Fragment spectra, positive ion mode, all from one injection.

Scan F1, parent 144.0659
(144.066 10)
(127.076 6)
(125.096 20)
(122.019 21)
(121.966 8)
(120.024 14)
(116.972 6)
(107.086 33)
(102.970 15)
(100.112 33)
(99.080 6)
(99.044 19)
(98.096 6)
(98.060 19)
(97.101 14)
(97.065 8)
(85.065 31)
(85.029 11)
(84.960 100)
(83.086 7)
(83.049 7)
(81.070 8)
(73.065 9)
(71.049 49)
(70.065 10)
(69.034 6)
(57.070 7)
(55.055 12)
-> Tentative composition C6H10NO3+. This ion alone may not settle the call. Much of the strong signal is not assigned to this ion. Eluted at 1.2 min.

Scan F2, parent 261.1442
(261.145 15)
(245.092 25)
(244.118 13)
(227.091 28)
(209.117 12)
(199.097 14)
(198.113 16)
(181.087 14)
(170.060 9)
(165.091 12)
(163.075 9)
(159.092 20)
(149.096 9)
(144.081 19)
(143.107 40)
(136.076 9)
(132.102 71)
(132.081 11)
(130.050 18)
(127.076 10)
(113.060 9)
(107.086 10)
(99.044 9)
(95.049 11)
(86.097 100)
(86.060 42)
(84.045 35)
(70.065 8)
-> Tentatively gamma-Glutamylleucine, CC(C)CC(NC(=O)CCC(N)C(=O)O)C(=O)O or a related isomer (C11H20N2O5, [M+H]+). Likely class: Carboxylic acids and derivatives. Eluted at 1.2 min.
Ranked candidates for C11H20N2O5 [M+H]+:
- 42% gamma-Glutamylleucine, CC(C)CC(NC(=O)CCC(N)C(=O)O)C(=O)O
- 13% gamma-Glu-Ile, CCC(C)C(NC(=O)CCC(N)C(=O)O)C(=O)O
- 3% Glu-Leu, CC(C)CC(NC(=O)C(N)CCC(=O)O)C(=O)O
- 42% none of these
Fragment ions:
- 261.145 precursor
- 244.118 C11H18NO5+ (NH3 lost)
- 199.097 C10H15O4+ (CH6N2O lost)
- 198.113 C10H16NO3+ (CH5NO2 lost)
- 181.087 C10H13O3+ (CH8N2O2 lost)
- 165.091 C10H13O2+ (CH8N2O3 lost)
- 163.075 C10H11O2+ (CH10N2O3 lost)
- 159.092 C10H11N2+
- 149.096 C10H13O+
- 144.081 C10H10N+
- 143.107 C8H15O2+
- 136.076 C8H10NO+
- 132.102 C6H14NO2+
- 132.081 C9H10N+
- 130.050 C5H8NO3+
- 127.076 C7H11O2+
- 113.060 C6H9O2+
- 107.086 C8H11+
- 99.044 C5H7O2+
- 95.049 C6H7O+
- 86.097 C5H12N+
- 86.060 C4H8NO+
- 84.045 C4H6NO+
- 70.065 C4H8N+

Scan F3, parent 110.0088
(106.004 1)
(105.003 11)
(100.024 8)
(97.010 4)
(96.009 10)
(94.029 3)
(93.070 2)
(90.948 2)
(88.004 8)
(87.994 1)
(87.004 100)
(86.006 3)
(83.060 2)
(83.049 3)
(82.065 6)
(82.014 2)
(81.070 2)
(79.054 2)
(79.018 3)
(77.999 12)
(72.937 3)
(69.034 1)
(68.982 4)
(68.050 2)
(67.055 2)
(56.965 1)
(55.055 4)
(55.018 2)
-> Reads as magnesium adduct ion (MgC3H4NO2+). Eluted at 1.2 min.

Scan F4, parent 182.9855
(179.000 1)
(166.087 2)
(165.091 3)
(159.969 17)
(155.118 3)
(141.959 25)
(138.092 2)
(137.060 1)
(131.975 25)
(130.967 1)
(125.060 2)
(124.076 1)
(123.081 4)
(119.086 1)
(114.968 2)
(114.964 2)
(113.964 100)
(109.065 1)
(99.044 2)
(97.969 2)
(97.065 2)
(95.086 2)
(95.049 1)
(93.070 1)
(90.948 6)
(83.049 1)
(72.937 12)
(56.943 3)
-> Likely inorganic or metal-containing ion. Eluted at 1.2 min.

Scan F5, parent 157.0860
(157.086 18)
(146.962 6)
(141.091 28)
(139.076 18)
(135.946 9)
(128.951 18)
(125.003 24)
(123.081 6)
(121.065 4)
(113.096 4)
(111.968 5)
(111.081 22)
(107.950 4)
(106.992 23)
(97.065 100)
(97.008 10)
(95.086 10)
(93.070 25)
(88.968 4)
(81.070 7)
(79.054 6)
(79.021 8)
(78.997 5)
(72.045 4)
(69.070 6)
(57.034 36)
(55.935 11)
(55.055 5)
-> C8H13O3+; most likely C8H12O3 as [M+H]+. No structure assigned. Eluted at 1.2 min.
Fragment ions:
- 157.086 precursor
- 139.076 C8H11O2+ (H2O lost)
- 111.081 C7H11O+ (CH2O2 lost)
- 97.065 C6H9O+ (C2H4O2 lost)
- 95.086 C7H11+ (CH2O3 lost)
- 93.070 C7H9+ (CH2O2 + H2O lost)
- 81.070 C6H9+ (C2H4O3 lost)
- 79.054 C6H7+ (C2H6O3 lost)
- 69.070 C5H9+ (C3H4O3 lost)
- 57.034 C3H5O+
- 55.055 C4H7+

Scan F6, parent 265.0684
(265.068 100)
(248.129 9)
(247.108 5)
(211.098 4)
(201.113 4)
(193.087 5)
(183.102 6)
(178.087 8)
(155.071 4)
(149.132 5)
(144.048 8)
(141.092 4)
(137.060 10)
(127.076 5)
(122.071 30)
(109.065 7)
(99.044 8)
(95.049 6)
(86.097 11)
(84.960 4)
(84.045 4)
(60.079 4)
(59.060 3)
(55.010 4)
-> By mass alone: 155.071 C8H11O3+, 141.092 C8H13O2+, 137.060 C8H9O2+, 127.076 C7H11O2+, 122.071 C6H8N3+, 109.065 C7H9O+, 99.044 C5H7O2+, 95.049 C6H7O+, 86.097 C5H12N+, 84.045 C4H6NO+, 59.060 C2H7N2+. Commonly read as 86.097 (leucine or isoleucine immonium), though other structures fit. Eluted at 1.3 min.

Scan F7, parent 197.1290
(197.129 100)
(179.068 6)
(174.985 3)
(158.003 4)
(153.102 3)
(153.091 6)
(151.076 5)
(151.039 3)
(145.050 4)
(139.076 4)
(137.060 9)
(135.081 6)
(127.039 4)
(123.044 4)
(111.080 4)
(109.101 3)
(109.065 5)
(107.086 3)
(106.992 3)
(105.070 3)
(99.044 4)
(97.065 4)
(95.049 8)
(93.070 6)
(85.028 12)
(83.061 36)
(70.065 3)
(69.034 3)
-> Candidate ion formulas, none certain: C10H17N2O2+ 0.72. Assuming C10H17N2O2+: peaks explained: 153.102 C8H13N2O+, 153.091 C9H13O2+, 151.076 C9H11O2+, 139.076 C8H11O2+, 137.060 C8H9O2+, 135.081 C9H11O+, 123.044 C7H7O2+, 111.080 C7H11O+, 109.101 C8H13+, 109.065 C7H9O+, 107.086 C8H11+, 105.070 C8H9+, 99.044 C5H7O2+, 97.065 C6H9O+, 95.049 C6H7O+, 93.070 C7H9+, 85.028 C4H5O2+, 83.061 C4H7N2+, 70.065 C4H8N+, 69.034 C4H5O+. Eluted at 1.3 min.

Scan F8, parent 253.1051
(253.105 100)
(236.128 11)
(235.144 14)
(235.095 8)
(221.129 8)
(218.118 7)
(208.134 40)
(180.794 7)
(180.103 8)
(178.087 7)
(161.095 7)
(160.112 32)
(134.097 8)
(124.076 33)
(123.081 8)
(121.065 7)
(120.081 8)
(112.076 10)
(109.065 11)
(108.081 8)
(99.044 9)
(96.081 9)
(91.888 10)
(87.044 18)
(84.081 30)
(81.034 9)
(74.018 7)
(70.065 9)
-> Mass differences fit H2O to 235.095. By mass alone: 160.112 C11H14N+, 134.097 C9H12N+, 124.076 C7H10NO+, 123.081 C8H11O+, 120.081 C8H10N+, 112.076 C6H10NO+, 109.065 C7H9O+, 108.081 C7H10N+, 99.044 C5H7O2+, 96.081 C6H10N+, 87.044 C4H7O2+, 84.081 C5H10N+, 81.034 C5H5O+, 70.065 C4H8N+. Commonly read as 120.081 (phenylalanine immonium), 84.081 (lysine or pipecolate immonium), 70.065 (proline immonium), though other structures fit. Eluted at 1.3 min.

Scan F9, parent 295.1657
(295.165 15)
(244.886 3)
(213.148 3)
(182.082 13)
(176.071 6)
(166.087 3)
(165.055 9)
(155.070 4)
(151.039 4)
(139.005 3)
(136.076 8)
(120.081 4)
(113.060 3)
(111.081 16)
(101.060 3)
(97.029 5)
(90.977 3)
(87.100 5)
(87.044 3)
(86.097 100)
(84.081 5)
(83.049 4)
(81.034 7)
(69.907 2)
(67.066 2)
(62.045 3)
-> Tentatively H-Leu-Tyr-OH, CC(C)CC(N)C(=O)NC(Cc1ccc(O)cc1)C(=O)O or a related isomer (C15H22N2O4, [M+H]+). Eluted at 1.3 min.
Ranked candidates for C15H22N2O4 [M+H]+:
- 61% H-Leu-Tyr-OH, CC(C)CC(N)C(=O)NC(Cc1ccc(O)cc1)C(=O)O
- 11% Ile-Tyr, CCC(C)C(N)C(=O)NC(Cc1ccc(O)cc1)C(=O)O
- 28% none of these
Fragment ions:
- 295.165 precursor
- 182.082 C9H12NO3+
- 176.071 C10H10NO2+
- 165.055 C9H9O3+
- 151.039 C8H7O3+
- 136.076 C8H10NO+
- 120.081 C8H10N+
- 111.081 C7H11O+
- 97.029 C5H5O2+
- 86.097 C5H12N+
- 84.081 C5H10N+
- 83.049 C5H7O+
- 81.034 C5H5O+

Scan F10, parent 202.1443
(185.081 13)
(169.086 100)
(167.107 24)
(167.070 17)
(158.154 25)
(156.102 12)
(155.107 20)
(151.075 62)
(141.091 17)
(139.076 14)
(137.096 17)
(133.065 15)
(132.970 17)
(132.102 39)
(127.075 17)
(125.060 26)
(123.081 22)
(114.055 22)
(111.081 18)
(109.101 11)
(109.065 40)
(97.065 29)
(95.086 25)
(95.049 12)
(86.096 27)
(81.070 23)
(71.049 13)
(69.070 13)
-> Tentative composition C10H20NO3+. Eluted at 1.3 min.
Fragment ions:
- 167.107 C10H15O2+ (H2O + NH3 lost)
- 158.154 C9H20NO+ (CO2 lost)
- 156.102 C8H14NO2+ (C2H6O lost)
- 155.107 C9H15O2+ (CH5NO lost)
- 141.091 C8H13O2+ (C2H7NO lost)
- 139.076 C8H11O2+ (C2H9NO lost)
- 137.096 C9H13O+ (CH7NO2 lost)
- 127.075 C7H11O2+ (C3H9NO lost)
- 125.060 C7H9O2+ (C3H11NO lost)
- 123.081 C8H11O+ (C2H9NO2 lost)
- 111.081 C7H11O+ (C3H9NO2 lost)
- 109.101 C8H13+ (C2H7NO3 lost)
- 109.065 C7H9O+ (C3H11NO2 lost)
- 97.065 C6H9O+
- 95.086 C7H11+
- 95.049 C6H7O+
- 81.070 C6H9+
- 71.049 C4H7O+
- 69.070 C5H9+

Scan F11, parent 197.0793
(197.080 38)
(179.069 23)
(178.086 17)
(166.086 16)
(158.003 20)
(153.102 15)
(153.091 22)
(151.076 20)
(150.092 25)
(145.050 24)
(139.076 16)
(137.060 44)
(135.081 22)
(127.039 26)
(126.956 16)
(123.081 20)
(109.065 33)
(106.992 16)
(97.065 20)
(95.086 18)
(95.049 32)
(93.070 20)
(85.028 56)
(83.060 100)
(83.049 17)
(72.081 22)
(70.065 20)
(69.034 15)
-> Mass differences fit H2O to 179.069. By mass alone: 151.076 C9H11O2+, 145.050 C6H9O4+, 139.076 C8H11O2+, 137.060 C8H9O2+, 135.081 C9H11O+, 127.039 C6H7O3+, 123.081 C8H11O+, 109.065 C7H9O+, 97.065 C6H9O+, 95.086 C7H11+, 95.049 C6H7O+, 93.070 C7H9+, 85.028 C4H5O2+, 83.049 C5H7O+, 69.034 C4H5O+. Eluted at 1.3 min.

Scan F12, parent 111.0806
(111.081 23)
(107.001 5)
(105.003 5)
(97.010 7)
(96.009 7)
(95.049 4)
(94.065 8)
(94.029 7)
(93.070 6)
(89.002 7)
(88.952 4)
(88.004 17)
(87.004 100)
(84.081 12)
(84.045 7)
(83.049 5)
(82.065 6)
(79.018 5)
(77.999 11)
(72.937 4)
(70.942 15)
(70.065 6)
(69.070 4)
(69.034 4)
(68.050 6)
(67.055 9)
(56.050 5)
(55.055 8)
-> By mass alone: 93.070 C7H9+, 83.049 C5H7O+, 82.065 C5H8N+, 70.065 C4H8N+, 68.050 C4H6N+, 67.055 C5H7+, 55.055 C4H7+. Eluted at 1.3 min.

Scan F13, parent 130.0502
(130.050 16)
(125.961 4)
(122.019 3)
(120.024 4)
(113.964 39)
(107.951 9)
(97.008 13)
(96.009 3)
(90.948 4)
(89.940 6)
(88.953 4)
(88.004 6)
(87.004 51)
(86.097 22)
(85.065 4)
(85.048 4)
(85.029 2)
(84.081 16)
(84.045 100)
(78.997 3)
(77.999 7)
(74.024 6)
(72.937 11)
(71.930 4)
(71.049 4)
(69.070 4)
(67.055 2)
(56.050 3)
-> C5H8NO3+; most likely C5H7NO3 as [M+H]+. No structure assigned. Much of the strong signal is not assigned to this ion. Eluted at 1.3 min.

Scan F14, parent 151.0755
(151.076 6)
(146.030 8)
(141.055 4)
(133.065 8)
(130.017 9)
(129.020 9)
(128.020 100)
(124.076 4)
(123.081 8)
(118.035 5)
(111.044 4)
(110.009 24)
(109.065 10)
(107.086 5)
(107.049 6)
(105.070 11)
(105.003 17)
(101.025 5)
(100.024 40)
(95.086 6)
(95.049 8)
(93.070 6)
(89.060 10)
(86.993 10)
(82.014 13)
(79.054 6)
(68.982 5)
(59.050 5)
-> Ion formula C9H11O2+; adduct and structure open. Much of the strong signal is not assigned to this ion. Eluted at 1.3 min.

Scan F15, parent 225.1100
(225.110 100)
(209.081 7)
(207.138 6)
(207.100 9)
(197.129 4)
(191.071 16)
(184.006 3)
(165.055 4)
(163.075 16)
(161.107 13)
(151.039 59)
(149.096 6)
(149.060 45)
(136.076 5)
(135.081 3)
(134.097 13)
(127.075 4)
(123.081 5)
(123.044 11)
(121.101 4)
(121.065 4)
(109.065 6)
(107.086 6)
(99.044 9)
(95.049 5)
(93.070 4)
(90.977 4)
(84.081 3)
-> Tentative composition C10H18NaO4+. A better scan would help confirm this. Eluted at 1.3 min.
